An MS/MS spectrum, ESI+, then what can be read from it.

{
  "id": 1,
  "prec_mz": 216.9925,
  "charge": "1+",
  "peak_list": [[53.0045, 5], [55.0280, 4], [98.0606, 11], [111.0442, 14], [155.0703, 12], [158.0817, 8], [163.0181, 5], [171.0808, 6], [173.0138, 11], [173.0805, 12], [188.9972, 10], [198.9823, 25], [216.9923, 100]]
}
Neutral losses: H2O to 198.9823, CO to 188.9972. tR 0.6 min.

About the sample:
Acquired on: Q Exactive HF
This injection: run type: blank
Project: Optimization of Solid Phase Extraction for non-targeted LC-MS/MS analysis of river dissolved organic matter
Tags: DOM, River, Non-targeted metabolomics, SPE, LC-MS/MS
